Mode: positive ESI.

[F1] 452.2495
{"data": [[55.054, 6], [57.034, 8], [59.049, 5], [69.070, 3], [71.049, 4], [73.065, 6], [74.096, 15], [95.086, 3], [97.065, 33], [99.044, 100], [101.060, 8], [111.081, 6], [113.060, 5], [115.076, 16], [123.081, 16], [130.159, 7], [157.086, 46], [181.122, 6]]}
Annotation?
By mass alone: 130.159 C8H20N+, 74.096 C4H12N+, 59.049 C3H7O+, 57.034 C3H5O+, 55.054 C4H7+. Formula candidates: C20H38NO10+ (score 0.49, explains 100%); C24H38NO5S+ (score 0.10, explains 100%). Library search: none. Eluted at 6.4 min.

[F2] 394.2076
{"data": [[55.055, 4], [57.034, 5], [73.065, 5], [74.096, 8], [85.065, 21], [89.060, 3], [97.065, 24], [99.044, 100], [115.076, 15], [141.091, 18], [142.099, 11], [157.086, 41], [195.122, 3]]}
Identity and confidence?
Formula candidates: C17H32NO9+ (score 0.57, explains 100%). Assuming C17H32NO9+: fragment formulas: 157.086 C8H13O3+, 141.091 C8H13O2+, 115.076 C6H11O2+, 99.044 C5H7O2+, 97.065 C6H9O+, 85.065 C5H9O+, 73.065 C4H9O+, 57.034 C3H5O+, 55.055 C4H7+. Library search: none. Eluted at 6.6 min.

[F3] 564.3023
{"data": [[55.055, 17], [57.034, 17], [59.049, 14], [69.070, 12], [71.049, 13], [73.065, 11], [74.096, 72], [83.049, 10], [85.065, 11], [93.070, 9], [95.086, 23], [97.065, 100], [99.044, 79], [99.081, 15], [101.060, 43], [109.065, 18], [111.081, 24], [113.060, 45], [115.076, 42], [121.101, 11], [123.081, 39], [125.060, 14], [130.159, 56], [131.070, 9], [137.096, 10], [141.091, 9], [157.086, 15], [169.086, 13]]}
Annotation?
By mass alone: 130.159 C8H20N+, 121.101 C9H13+, 95.086 C7H11+, 93.070 C7H9+, 74.096 C4H12N+, 69.070 C5H9+, 59.049 C3H7O+, 57.034 C3H5O+, 55.055 C4H7+. Formula candidates: C26H46NO12+ (score 0.38, explains 100%). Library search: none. Eluted at 6.7 min.

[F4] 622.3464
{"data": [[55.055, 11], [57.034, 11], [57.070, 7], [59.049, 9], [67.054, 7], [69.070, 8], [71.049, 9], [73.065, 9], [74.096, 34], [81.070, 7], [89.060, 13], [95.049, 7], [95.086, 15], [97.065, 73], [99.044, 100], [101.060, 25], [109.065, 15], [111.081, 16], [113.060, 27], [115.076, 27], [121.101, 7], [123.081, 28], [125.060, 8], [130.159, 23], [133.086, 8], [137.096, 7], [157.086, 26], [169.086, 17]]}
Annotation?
Best ion formula, uncertain: C29H52NO13+. Confidence 0.81. Eluted at 6.7 min.
Assigned peaks: 55.055 = C4H7+ | 57.034 = C3H5O+ | 57.070 = C4H9+ | 59.049 = C3H7O+ | 67.054 = C5H7+ | 69.070 = C5H9+ | 71.049 = C4H7O+ | 73.065 = C4H9O+ | 81.070 = C6H9+ | 89.060 = C4H9O2+ | 95.049 = C6H7O+ | 95.086 = C7H11+ | 97.065 = C6H9O+ | 99.044 = C5H7O2+ | 101.060 = C5H9O2+ | 109.065 = C7H9O+ | 111.081 = C7H11O+ | 113.060 = C6H9O2+ | 115.076 = C6H11O2+ | 121.101 = C9H13+ | 125.060 = C7H9O2+ | 133.086 = C6H13O3+ | 137.096 = C9H13O+ | 157.086 = C8H13O3+ | 169.086 = C9H13O3+

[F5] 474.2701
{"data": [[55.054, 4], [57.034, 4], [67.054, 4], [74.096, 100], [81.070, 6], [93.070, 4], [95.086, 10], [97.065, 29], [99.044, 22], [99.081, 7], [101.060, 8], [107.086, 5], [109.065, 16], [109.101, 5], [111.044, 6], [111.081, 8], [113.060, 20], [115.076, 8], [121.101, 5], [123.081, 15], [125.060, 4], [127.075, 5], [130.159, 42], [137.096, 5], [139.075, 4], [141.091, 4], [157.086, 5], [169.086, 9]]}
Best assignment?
By mass alone: 130.159 C8H20N+, 121.101 C9H13+, 107.086 C8H11+, 95.086 C7H11+, 81.070 C6H9+, 74.096 C4H12N+. Formula candidates: C23H40NO9+ (score 0.42, explains 100%). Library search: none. Eluted at 6.8 min.

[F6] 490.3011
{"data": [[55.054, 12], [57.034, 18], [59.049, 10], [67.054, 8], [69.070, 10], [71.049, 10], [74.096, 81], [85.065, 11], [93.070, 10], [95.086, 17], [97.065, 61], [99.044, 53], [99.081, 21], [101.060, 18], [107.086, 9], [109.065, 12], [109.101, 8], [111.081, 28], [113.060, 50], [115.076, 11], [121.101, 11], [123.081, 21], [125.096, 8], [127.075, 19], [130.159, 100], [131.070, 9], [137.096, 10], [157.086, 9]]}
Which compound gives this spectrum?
Best ion formula, uncertain: C24H44NO9+. Confidence 0.87. Eluted at 6.8 min.
Assigned peaks: 55.054 = C4H7+ | 57.034 = C3H5O+ | 59.049 = C3H7O+ | 67.054 = C5H7+ | 69.070 = C5H9+ | 71.049 = C4H7O+ | 85.065 = C5H9O+ | 93.070 = C7H9+ | 95.086 = C7H11+ | 97.065 = C6H9O+ | 99.044 = C5H7O2+ | 99.081 = C6H11O+ | 101.060 = C5H9O2+ | 107.086 = C8H11+ | 109.065 = C7H9O+ | 109.101 = C8H13+ | 111.081 = C7H11O+ | 113.060 = C6H9O2+ | 115.076 = C6H11O2+ | 121.101 = C9H13+ | 125.096 = C8H13O+ | 127.075 = C7H11O2+ | 131.070 = C6H11O3+ | 137.096 = C9H13O+ | 157.086 = C8H13O3+

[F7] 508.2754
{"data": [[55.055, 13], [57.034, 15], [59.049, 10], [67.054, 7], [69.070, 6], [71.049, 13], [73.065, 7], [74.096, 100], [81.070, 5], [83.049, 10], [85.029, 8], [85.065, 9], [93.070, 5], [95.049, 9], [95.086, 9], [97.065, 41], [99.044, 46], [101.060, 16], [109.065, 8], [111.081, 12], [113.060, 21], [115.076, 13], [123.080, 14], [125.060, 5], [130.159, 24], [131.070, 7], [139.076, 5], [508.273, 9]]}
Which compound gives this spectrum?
Best ion formula, uncertain: C23H42NO11+. Confidence 0.56. Eluted at 7.0 min.
Assigned peaks: 55.055 = C4H7+ | 57.034 = C3H5O+ | 59.049 = C3H7O+ | 67.054 = C5H7+ | 69.070 = C5H9+ | 71.049 = C4H7O+ | 73.065 = C4H9O+ | 81.070 = C6H9+ | 83.049 = C5H7O+ | 85.029 = C4H5O2+ | 85.065 = C5H9O+ | 93.070 = C7H9+ | 95.049 = C6H7O+ | 95.086 = C7H11+ | 97.065 = C6H9O+ | 99.044 = C5H7O2+ | 101.060 = C5H9O2+ | 109.065 = C7H9O+ | 111.081 = C7H11O+ | 113.060 = C6H9O2+ | 115.076 = C6H11O2+ | 125.060 = C7H9O2+ | 131.070 = C6H11O3+ | 139.076 = C8H11O2+ | 508.273 = C23H42NO11+ (precursor)

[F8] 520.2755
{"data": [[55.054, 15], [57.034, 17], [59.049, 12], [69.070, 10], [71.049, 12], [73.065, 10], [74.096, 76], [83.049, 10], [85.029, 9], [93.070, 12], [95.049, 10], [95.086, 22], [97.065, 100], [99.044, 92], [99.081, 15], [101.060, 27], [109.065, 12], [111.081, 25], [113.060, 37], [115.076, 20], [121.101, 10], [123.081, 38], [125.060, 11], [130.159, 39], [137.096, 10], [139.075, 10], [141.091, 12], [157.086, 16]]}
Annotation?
By mass alone: 130.159 C8H20N+, 121.101 C9H13+, 95.086 C7H11+, 93.070 C7H9+, 85.029 C4H5O2+, 74.096 C4H12N+, 69.070 C5H9+, 59.049 C3H7O+, 57.034 C3H5O+, 55.054 C4H7+. Formula candidates: C24H42NO11+ (score 0.40, explains 100%). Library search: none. Eluted at 7.0 min.

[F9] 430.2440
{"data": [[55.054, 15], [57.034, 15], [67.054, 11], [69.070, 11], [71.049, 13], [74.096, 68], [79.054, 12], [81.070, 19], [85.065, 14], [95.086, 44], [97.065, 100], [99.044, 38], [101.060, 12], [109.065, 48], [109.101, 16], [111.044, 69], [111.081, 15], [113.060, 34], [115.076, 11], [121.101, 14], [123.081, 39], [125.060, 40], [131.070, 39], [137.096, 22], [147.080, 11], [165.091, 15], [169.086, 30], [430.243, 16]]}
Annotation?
Best ion formula, uncertain: C21H36NO8+. Confidence 0.89. Eluted at 7.0 min.
Assigned peaks: 55.054 = C4H7+ | 57.034 = C3H5O+ | 67.054 = C5H7+ | 69.070 = C5H9+ | 71.049 = C4H7O+ | 79.054 = C6H7+ | 81.070 = C6H9+ | 85.065 = C5H9O+ | 95.086 = C7H11+ | 97.065 = C6H9O+ | 99.044 = C5H7O2+ | 101.060 = C5H9O2+ | 109.065 = C7H9O+ | 109.101 = C8H13+ | 111.044 = C6H7O2+ | 111.081 = C7H11O+ | 113.060 = C6H9O2+ | 115.076 = C6H11O2+ | 121.101 = C9H13+ | 125.060 = C7H9O2+ | 131.070 = C6H11O3+ | 137.096 = C9H13O+ | 147.080 = C10H11O+ | 165.091 = C10H13O2+ | 169.086 = C9H13O3+ | 430.243 = C21H36NO8+ (precursor)

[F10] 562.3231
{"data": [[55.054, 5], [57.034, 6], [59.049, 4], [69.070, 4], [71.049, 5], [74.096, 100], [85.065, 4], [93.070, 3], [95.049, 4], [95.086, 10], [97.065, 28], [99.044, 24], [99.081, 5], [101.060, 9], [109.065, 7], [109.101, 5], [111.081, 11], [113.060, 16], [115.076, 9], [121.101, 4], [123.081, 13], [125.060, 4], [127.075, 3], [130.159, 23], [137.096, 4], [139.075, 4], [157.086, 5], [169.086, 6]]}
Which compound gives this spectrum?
Best ion formula, uncertain: C27H48NO11+. Confidence 0.64. Eluted at 7.1 min.
Assigned peaks: 55.054 = C4H7+ | 57.034 = C3H5O+ | 59.049 = C3H7O+ | 71.049 = C4H7O+ | 85.065 = C5H9O+ | 95.086 = C7H11+ | 97.065 = C6H9O+ | 99.044 = C5H7O2+ | 99.081 = C6H11O+ | 101.060 = C5H9O2+ | 109.065 = C7H9O+ | 109.101 = C8H13+ | 111.081 = C7H11O+ | 113.060 = C6H9O2+ | 115.076 = C6H11O2+ | 137.096 = C9H13O+ | 157.086 = C8H13O3+ | 169.086 = C9H13O3+

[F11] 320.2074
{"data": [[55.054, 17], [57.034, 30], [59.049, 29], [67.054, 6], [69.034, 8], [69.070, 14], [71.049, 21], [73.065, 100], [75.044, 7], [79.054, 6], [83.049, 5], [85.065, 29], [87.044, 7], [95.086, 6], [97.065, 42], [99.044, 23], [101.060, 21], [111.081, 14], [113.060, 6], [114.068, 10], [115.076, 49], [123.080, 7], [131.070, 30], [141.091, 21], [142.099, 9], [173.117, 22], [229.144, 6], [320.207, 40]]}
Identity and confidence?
Likely formula C15H26O6 ([M+NH4]+, ion C15H30NO6+). Confidence 0.84. Eluted at 7.1 min.
Assigned peaks: 55.054 = C4H7+ | 57.034 = C3H5O+ | 59.049 = C3H7O+ | 67.054 = C5H7+ | 69.034 = C4H5O+ | 69.070 = C5H9+ | 71.049 = C4H7O+ | 73.065 = C4H9O+ | 75.044 = C3H7O2+ | 79.054 = C6H7+ | 83.049 = C5H7O+ | 85.065 = C5H9O+ | 87.044 = C4H7O2+ | 95.086 = C7H11+ | 97.065 = C6H9O+ | 99.044 = C5H7O2+ | 101.060 = C5H9O2+ | 111.081 = C7H11O+ | 113.060 = C6H9O2+ | 115.076 = C6H11O2+ | 131.070 = C6H11O3+ | 141.091 = C8H13O2+ | 173.117 = C9H17O3+ | 229.144 = C12H21O4+ | 320.207 = C15H30NO6+ (precursor)

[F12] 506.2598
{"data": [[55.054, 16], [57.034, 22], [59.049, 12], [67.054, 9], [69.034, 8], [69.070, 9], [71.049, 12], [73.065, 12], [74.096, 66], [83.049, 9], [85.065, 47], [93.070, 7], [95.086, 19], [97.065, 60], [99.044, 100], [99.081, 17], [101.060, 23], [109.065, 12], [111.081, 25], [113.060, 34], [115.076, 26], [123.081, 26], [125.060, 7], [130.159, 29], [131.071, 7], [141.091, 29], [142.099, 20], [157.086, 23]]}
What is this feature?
By mass alone: 130.159 C8H20N+, 95.086 C7H11+, 93.070 C7H9+, 74.096 C4H12N+, 69.070 C5H9+, 67.054 C5H7+, 59.049 C3H7O+, 57.034 C3H5O+, 55.054 C4H7+. Formula candidates: C23H40NO11+ (score 0.39, explains 100%). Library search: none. Eluted at 7.1 min.

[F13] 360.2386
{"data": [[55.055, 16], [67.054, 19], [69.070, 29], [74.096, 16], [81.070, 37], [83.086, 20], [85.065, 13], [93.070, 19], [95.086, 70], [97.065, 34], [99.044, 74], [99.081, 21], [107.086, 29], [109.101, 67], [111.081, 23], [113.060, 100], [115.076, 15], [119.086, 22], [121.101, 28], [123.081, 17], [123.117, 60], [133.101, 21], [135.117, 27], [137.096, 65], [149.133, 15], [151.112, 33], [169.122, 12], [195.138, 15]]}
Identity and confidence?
Likely formula C18H30O6 ([M+NH4]+, ion C18H34NO6+). Confidence 0.89. Eluted at 7.2 min.
Assigned peaks: 55.055 = C4H7+ | 67.054 = C5H7+ | 69.070 = C5H9+ | 81.070 = C6H9+ | 83.086 = C6H11+ | 85.065 = C5H9O+ | 93.070 = C7H9+ | 95.086 = C7H11+ | 97.065 = C6H9O+ | 99.044 = C5H7O2+ | 99.081 = C6H11O+ | 107.086 = C8H11+ | 109.101 = C8H13+ | 111.081 = C7H11O+ | 113.060 = C6H9O2+ | 115.076 = C6H11O2+ | 119.086 = C9H11+ | 121.101 = C9H13+ | 123.117 = C9H15+ | 133.101 = C10H13+ | 135.117 = C10H15+ | 137.096 = C9H13O+ | 149.133 = C11H17+ | 151.112 = C10H15O+ | 169.122 = C10H17O2+ | 195.138 = C12H19O2+

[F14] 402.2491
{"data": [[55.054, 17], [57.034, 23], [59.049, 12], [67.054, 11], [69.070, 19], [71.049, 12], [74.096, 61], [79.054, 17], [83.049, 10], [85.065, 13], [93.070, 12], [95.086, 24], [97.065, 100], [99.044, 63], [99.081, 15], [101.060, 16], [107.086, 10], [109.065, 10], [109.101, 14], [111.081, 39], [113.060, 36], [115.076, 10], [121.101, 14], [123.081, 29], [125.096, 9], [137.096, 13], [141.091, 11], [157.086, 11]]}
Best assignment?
Best ion formula, uncertain: C20H36NO7+. Confidence 0.76. Eluted at 7.2 min.
Assigned peaks: 55.054 = C4H7+ | 57.034 = C3H5O+ | 59.049 = C3H7O+ | 67.054 = C5H7+ | 69.070 = C5H9+ | 71.049 = C4H7O+ | 79.054 = C6H7+ | 83.049 = C5H7O+ | 85.065 = C5H9O+ | 93.070 = C7H9+ | 95.086 = C7H11+ | 97.065 = C6H9O+ | 99.044 = C5H7O2+ | 99.081 = C6H11O+ | 101.060 = C5H9O2+ | 107.086 = C8H11+ | 109.065 = C7H9O+ | 109.101 = C8H13+ | 111.081 = C7H11O+ | 113.060 = C6H9O2+ | 115.076 = C6H11O2+ | 121.101 = C9H13+ | 125.096 = C8H13O+ | 137.096 = C9H13O+ | 141.091 = C8H13O2+ | 157.086 = C8H13O3+

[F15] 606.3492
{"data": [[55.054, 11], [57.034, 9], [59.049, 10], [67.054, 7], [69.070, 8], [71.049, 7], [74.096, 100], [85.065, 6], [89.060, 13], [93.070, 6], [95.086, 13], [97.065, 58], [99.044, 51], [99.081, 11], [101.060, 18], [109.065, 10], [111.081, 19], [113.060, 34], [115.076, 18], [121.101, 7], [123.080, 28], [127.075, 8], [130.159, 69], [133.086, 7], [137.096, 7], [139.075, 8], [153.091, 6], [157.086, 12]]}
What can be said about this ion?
By mass alone: 130.159 C8H20N+, 121.101 C9H13+, 95.086 C7H11+, 93.070 C7H9+, 89.060 C4H9O2+, 74.096 C4H12N+, 69.070 C5H9+, 67.054 C5H7+, 59.049 C3H7O+, 57.034 C3H5O+, 55.054 C4H7+. Formula candidates: C29H52NO12+ (score 0.19, explains 100%). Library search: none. Eluted at 7.2 min.

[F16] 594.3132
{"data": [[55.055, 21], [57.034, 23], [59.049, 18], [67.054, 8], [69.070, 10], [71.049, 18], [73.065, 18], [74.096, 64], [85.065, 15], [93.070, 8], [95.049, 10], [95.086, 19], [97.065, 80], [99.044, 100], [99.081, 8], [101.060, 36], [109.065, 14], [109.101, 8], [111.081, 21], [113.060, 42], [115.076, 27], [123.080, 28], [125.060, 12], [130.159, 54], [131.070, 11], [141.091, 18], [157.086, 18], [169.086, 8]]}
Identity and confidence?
Best ion formula, uncertain: C27H48NO13+. Confidence 0.55. Eluted at 7.2 min.
Assigned peaks: 55.055 = C4H7+ | 57.034 = C3H5O+ | 59.049 = C3H7O+ | 67.054 = C5H7+ | 69.070 = C5H9+ | 71.049 = C4H7O+ | 73.065 = C4H9O+ | 85.065 = C5H9O+ | 93.070 = C7H9+ | 95.049 = C6H7O+ | 95.086 = C7H11+ | 97.065 = C6H9O+ | 99.044 = C5H7O2+ | 99.081 = C6H11O+ | 101.060 = C5H9O2+ | 109.065 = C7H9O+ | 109.101 = C8H13+ | 111.081 = C7H11O+ | 113.060 = C6H9O2+ | 115.076 = C6H11O2+ | 125.060 = C7H9O2+ | 131.070 = C6H11O3+ | 141.091 = C8H13O2+ | 157.086 = C8H13O3+ | 169.086 = C9H13O3+

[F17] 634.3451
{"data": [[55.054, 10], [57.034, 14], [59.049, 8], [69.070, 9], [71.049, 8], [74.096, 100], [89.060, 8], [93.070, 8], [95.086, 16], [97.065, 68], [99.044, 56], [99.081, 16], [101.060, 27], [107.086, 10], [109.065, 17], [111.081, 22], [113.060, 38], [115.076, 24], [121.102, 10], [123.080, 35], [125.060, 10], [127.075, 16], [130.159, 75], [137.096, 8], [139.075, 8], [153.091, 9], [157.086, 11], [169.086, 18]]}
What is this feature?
By mass alone: 130.159 C8H20N+, 121.102 C9H13+, 107.086 C8H11+, 95.086 C7H11+, 93.070 C7H9+, 89.060 C4H9O2+, 74.096 C4H12N+, 69.070 C5H9+, 59.049 C3H7O+, 57.034 C3H5O+, 55.054 C4H7+. Formula candidates: C30H52NO13+ (score 0.14, explains 100%). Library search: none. Eluted at 7.2 min.

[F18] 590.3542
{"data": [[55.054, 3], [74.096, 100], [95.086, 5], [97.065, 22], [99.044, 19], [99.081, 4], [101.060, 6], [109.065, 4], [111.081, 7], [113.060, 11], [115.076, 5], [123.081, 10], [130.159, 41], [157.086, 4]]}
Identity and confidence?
By mass alone: 130.159 C8H20N+, 74.096 C4H12N+. Formula candidates: C29H52NO11+ (score 0.24, explains 100%). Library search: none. Eluted at 7.2 min.

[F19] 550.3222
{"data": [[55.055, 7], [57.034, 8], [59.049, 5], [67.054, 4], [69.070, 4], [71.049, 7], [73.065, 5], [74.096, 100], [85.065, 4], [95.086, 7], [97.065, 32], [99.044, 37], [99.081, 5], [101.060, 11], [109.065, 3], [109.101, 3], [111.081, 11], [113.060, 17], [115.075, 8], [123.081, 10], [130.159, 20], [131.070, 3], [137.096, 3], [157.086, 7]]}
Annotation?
By mass alone: 130.159 C8H20N+, 95.086 C7H11+, 74.096 C4H12N+, 59.049 C3H7O+, 57.034 C3H5O+, 55.055 C4H7+. Formula candidates: C26H48NO11+ (score 0.32, explains 100%). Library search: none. Eluted at 7.3 min.

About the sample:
Species named by the depositors: Cyanobacteria
Acquired on: Q Exactive
Study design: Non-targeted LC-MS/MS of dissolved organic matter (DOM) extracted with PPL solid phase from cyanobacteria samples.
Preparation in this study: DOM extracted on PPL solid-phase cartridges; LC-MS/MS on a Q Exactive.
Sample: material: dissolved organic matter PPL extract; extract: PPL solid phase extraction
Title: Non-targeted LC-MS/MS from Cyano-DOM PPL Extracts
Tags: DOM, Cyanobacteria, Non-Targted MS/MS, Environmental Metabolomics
